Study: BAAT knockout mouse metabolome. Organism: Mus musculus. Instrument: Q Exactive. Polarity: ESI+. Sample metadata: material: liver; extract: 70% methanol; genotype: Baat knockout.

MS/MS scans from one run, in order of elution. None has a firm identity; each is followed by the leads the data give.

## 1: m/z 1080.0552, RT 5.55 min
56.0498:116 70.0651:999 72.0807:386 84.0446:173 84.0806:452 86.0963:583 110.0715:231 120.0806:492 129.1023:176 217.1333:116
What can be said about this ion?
Low-mass fragments fit 129.1023 C6H13N2O+, 120.0806 C8H10N+, 86.0963 C5H12N+, 84.0806 C5H10N+, 84.0446 C4H6NO+, 72.0807 C4H10N+, 70.0651 C4H8N+, 56.0498 C3H6N+. Possible markers: 120.0806 (phenylalanine immonium), 86.0963 (leucine or isoleucine immonium), 84.0806 (lysine or pipecolate immonium).

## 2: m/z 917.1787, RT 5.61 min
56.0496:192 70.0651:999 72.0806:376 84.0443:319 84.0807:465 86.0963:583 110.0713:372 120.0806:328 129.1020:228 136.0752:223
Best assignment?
Low-mass fragments fit 120.0806 C8H10N+, 86.0963 C5H12N+, 84.0807 C5H10N+, 84.0443 C4H6NO+, 72.0806 C4H10N+, 70.0651 C4H8N+, 56.0496 C3H6N+. Possible markers: 120.0806 (phenylalanine immonium), 86.0963 (leucine or isoleucine immonium), 84.0807 (lysine or pipecolate immonium).

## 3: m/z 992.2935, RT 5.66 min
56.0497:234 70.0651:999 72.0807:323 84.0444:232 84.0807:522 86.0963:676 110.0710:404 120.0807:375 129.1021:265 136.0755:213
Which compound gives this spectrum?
Low-mass fragments fit 136.0755 C8H10NO+, 129.1021 C6H13N2O+, 120.0807 C8H10N+, 110.0710 C5H8N3+, 86.0963 C5H12N+, 84.0807 C5H10N+, 84.0444 C4H6NO+, 72.0807 C4H10N+, 70.0651 C4H8N+, 56.0497 C3H6N+. Possible markers: 136.0755 (tyrosine immonium), 120.0807 (phenylalanine immonium), 110.0710 (histidine immonium).
